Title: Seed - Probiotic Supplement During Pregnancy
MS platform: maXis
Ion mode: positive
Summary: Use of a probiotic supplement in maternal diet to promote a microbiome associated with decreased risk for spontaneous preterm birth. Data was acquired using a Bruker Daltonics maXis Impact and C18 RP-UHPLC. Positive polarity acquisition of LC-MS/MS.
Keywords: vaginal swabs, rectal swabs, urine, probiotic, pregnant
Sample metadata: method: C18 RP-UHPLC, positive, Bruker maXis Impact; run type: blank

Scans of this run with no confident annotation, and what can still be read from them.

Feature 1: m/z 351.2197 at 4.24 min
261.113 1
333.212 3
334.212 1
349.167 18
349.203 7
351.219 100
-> Best ion formula, uncertain: C20H31O5+. This scan alone may not settle the call.

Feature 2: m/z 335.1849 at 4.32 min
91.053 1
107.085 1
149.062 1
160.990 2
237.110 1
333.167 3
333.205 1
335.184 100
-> Best ion formula, uncertain: C17H28NaO5+. Another ion of the same compound would help confirm this.

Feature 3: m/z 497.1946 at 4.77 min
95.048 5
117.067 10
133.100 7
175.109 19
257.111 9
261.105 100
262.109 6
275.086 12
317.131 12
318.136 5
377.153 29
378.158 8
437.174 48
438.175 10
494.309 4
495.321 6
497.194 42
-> Reads as metal adduct ion.

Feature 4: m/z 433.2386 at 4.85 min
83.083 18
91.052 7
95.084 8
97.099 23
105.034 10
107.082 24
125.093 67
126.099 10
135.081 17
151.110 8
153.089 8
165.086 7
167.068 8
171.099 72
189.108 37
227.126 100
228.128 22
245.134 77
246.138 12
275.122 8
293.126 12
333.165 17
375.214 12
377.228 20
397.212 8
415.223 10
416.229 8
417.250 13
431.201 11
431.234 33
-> Best ion formula, uncertain: C21H37O9+. This scan alone may not settle the call. Some main peaks are unassigned, so the spectrum may be mixed.

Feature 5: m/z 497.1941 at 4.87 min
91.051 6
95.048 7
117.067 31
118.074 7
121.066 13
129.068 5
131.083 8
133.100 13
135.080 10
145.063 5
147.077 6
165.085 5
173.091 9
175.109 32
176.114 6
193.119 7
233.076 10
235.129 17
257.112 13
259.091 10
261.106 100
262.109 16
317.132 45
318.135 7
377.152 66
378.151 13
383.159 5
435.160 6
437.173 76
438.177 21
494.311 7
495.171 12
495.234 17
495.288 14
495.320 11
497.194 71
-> Reads as metal adduct ion.

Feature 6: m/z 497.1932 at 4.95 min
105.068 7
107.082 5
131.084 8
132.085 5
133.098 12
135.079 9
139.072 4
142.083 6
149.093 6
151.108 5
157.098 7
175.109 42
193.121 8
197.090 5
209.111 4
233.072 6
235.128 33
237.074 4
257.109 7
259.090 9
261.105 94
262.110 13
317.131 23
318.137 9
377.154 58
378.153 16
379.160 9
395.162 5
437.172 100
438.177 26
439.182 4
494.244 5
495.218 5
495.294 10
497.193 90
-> Reads as metal adduct ion.

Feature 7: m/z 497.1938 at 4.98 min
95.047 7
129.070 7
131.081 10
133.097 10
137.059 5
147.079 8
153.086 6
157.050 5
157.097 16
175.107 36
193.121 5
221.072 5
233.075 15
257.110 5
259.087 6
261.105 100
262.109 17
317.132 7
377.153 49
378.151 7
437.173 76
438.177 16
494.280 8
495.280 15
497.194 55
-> Reads as metal adduct ion.

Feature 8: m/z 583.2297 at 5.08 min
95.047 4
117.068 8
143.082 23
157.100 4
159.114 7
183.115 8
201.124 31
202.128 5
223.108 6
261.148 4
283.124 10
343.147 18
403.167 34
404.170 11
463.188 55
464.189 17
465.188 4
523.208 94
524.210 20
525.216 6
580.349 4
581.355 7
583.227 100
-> Precursor loses C2H4O2 to 523.208, C6H12O6 to 403.167. No confident formula. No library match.

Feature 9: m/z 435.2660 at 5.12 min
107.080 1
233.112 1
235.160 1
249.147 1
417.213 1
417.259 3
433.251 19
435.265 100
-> By mass alone: 107.080 C3H11N2O2+. Tentative formulas, best first: C24H39N2O3S+, score 0.26. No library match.

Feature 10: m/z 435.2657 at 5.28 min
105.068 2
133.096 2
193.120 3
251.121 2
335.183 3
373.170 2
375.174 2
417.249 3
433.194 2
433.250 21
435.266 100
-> Best ion formula, uncertain: C27H35N2O3+.

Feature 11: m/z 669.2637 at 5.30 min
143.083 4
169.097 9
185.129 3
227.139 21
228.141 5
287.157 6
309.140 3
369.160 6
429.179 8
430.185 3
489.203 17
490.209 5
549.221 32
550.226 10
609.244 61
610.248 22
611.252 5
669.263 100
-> Precursor loses C2H4O2 to 609.244, C6H12O6 to 489.203. No confident formula. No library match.

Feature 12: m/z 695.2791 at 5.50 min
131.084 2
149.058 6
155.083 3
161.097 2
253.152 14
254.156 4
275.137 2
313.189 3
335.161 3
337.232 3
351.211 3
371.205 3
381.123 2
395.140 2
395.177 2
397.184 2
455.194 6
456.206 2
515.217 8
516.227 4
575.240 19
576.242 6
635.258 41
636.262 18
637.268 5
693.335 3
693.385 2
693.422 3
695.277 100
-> Precursor loses C2H4O2 to 635.258, C6H12O6 to 515.217. No confident formula. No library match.

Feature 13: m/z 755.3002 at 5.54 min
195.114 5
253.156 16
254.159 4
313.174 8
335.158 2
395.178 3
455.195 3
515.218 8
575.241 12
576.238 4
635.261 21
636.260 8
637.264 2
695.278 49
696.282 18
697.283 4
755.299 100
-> Precursor loses C2H4O2 to 695.278, C6H12O6 to 575.241. No confident formula. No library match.

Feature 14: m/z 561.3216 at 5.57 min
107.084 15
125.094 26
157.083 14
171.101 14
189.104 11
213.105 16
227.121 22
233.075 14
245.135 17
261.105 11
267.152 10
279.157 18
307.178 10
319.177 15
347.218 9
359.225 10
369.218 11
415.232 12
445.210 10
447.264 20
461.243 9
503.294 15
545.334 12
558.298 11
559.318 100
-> Best ion formula, uncertain: C28H49O11+. This scan alone may not settle the call.

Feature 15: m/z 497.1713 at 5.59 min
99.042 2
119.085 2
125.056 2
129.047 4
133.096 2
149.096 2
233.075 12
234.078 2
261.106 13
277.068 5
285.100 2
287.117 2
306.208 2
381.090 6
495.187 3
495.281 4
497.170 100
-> Best ion formula, uncertain: C23H29O12+. This spectrum alone may not be enough to confirm it.

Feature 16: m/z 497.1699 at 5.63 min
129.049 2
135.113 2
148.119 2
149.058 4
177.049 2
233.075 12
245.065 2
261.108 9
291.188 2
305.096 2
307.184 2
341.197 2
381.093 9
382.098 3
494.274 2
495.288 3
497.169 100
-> Best ion formula, uncertain: C23H29O12+. This spectrum alone may not be enough to confirm it.
